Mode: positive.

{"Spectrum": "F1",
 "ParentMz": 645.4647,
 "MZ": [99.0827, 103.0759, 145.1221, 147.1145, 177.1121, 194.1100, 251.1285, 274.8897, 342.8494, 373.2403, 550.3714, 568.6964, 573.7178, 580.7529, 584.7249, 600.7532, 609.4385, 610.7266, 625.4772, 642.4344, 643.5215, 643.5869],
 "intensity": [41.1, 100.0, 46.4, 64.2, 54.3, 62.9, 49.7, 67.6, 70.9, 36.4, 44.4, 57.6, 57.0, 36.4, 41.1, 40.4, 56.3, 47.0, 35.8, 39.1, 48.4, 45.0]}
Mass differences fit 2 H2O to 609.4385. No formula scored well. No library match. RT 7.8 min.

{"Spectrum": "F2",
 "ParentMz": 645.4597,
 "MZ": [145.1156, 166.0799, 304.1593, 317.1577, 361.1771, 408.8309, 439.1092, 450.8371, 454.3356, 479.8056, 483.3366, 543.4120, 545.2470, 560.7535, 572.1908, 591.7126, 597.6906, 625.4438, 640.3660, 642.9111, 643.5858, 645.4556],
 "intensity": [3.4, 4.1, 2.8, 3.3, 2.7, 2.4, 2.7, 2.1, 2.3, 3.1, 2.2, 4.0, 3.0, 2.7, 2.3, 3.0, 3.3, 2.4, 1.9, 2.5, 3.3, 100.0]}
Best ion formula, uncertain: C33H66NaO10+. Another ion of the same compound would help confirm this. RT 7.8 min.

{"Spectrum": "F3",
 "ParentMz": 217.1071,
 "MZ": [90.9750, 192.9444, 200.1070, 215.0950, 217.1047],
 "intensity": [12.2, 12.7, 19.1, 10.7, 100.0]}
Likely inorganic or metal-containing ion. This scan alone may not settle the call. RT 8.7 min.

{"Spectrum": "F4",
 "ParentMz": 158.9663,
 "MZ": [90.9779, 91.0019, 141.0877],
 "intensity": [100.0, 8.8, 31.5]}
Probably not a sample metabolite as such: salt cluster ion, C2H2O4Na3+. This scan alone may not settle the call. RT 8.7 min.

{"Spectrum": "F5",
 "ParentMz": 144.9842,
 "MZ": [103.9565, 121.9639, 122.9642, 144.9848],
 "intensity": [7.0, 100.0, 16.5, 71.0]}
Best ion formula, uncertain: C5H2N2NaS+. This scan alone may not settle the call. Some main peaks are unassigned, so the spectrum may be mixed. RT 8.8 min.

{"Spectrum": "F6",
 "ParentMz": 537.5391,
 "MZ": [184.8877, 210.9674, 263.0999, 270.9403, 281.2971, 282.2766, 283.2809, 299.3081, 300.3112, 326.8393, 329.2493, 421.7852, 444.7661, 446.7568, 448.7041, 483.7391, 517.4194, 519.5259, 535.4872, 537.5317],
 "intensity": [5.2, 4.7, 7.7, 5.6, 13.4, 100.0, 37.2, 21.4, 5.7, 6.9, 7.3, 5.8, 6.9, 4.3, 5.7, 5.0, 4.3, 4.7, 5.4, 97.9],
 "label": ["", "", "", "", "C18H37N2+", "C18H36NO+", "", "C18H39N2O+", "", "", "", "", "", "", "", "", "", "C34H67N2O+", "", "C34H69N2O2+ precursor"]}
[M+H]+ of C34H68N2O2; a weak lead is N-[2-(hexadecanoylamino)ethyl]hexadecanamide, CCCCCCCCCCCCCCCC(=O)NCCNC(=O)CCCCCCCCCCCCCCC or something close to it. Class: Fatty Acyls. This scan alone may not settle the call. RT 8.9 min.
Candidates for C34H68N2O2 [M+H]+, with the chance of each: N-[2-(hexadecanoylamino)ethyl]hexadecanamide, CCCCCCCCCCCCCCCC(=O)NCCNC(=O)CCCCCCCCCCCCCCC, p=0.59; other, p=0.41

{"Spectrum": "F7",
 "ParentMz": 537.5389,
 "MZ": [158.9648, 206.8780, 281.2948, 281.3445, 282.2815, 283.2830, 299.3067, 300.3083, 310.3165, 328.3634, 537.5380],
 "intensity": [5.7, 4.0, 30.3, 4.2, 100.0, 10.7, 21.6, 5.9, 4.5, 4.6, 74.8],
 "label": ["", "", "C18H37N2+", "", "C18H36NO+", "", "C18H39N2O+", "", "", "", "C34H69N2O2+ precursor"]}
[M+H]+ of C34H68N2O2; a weak lead is N-[2-(hexadecanoylamino)ethyl]hexadecanamide, CCCCCCCCCCCCCCCC(=O)NCCNC(=O)CCCCCCCCCCCCCCC or something close to it. Class: Fatty Acyls. This scan alone may not settle the call. RT 8.9 min.
Candidates for C34H68N2O2 [M+H]+, with the chance of each: N-[2-(hexadecanoylamino)ethyl]hexadecanamide, CCCCCCCCCCCCCCCC(=O)NCCNC(=O)CCCCCCCCCCCCCCC, p=0.53; other, p=0.47

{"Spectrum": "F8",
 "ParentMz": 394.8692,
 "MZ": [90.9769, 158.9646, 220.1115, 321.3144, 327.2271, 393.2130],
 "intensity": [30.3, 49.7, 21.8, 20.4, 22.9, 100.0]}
Likely inorganic or metal-containing ion. This scan alone may not settle the call. RT 9.1 min.

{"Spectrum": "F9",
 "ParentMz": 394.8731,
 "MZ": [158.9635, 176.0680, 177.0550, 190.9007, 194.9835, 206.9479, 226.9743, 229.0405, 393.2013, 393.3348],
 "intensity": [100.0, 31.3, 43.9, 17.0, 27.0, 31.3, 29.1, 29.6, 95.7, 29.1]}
Likely inorganic or metal-containing ion. This scan alone may not settle the call. RT 9.2 min.

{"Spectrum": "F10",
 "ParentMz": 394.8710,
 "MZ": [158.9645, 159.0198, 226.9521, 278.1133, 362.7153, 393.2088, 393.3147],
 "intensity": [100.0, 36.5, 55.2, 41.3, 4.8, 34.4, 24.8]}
Probably not a sample metabolite as such: salt cluster ion, C3H7O8Cl2Na5K+. This scan alone may not settle the call. RT 9.2 min.

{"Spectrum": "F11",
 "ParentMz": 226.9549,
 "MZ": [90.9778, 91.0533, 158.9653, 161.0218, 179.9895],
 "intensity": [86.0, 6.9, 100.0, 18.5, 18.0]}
Probably not a sample metabolite as such: salt cluster ion, C3HO4F3Na3+. RT 9.3 min.

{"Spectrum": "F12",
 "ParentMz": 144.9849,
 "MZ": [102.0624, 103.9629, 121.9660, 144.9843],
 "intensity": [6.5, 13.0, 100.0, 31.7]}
Best ion formula, uncertain: C5H2N2NaS+. This scan alone may not settle the call. Some main peaks are unassigned, so the spectrum may be mixed. RT 9.3 min.

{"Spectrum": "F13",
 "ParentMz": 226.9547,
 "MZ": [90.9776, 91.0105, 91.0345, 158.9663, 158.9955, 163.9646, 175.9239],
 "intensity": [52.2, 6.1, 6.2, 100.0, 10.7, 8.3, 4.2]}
Likely inorganic or metal-containing ion. RT 9.3 min.

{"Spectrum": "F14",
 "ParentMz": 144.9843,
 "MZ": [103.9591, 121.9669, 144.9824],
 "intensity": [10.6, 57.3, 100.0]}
Best ion formula, uncertain: C5H2N2NaS+. This scan alone may not settle the call. RT 9.3 min.

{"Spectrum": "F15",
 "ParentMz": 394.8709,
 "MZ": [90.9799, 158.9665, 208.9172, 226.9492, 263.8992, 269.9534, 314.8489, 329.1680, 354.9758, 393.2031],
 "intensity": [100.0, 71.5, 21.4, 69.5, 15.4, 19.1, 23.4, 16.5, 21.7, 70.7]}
Likely inorganic or metal-containing ion. RT 9.3 min.

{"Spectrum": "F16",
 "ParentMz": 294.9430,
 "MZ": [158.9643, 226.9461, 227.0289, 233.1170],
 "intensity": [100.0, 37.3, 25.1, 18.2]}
Likely inorganic or metal-containing ion. This scan alone may not settle the call. RT 9.4 min.

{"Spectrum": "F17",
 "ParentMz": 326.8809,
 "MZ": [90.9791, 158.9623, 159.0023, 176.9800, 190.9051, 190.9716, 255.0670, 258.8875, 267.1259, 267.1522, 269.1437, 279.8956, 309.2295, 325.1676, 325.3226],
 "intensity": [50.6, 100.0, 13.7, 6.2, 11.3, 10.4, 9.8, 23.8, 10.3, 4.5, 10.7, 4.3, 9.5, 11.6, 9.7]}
Likely inorganic or metal-containing ion. This scan alone may not settle the call. RT 9.5 min.

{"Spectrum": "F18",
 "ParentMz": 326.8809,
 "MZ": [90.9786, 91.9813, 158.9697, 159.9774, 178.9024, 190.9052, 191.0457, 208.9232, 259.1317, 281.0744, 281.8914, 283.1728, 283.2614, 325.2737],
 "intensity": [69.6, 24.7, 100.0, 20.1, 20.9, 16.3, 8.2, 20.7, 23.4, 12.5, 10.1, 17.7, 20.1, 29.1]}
Likely inorganic or metal-containing ion. This scan alone may not settle the call. RT 9.5 min.

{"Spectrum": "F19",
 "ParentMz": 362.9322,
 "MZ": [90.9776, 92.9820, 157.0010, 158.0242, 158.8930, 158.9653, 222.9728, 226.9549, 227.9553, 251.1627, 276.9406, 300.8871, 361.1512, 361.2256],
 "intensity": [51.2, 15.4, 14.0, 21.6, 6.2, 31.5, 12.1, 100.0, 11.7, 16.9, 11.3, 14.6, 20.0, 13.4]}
Likely inorganic or metal-containing ion. RT 9.7 min.

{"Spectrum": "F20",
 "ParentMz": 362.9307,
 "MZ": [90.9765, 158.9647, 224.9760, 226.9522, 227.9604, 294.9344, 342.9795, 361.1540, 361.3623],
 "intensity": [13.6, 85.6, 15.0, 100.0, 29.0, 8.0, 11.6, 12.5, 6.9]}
Likely inorganic or metal-containing ion. RT 9.7 min.

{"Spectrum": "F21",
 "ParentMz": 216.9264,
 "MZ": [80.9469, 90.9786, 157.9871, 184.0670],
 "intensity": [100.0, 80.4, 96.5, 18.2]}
Likely inorganic or metal-containing ion. This scan alone may not settle the call. RT 9.8 min.

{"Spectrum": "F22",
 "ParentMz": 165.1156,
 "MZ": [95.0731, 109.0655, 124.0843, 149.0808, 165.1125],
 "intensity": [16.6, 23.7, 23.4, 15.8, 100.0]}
Best ion formula, uncertain: C8H13N4+. This scan alone may not settle the call. RT 9.9 min.

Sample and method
Source: Homo sapiens
Mass spectrometer: maXis
This injection: material: facial skin swab; clinical group: healthy; method: C18 reverse phase, ESI positive, maXis; extract: ethanol-water 1:1
Dataset: Shiseido skin samples
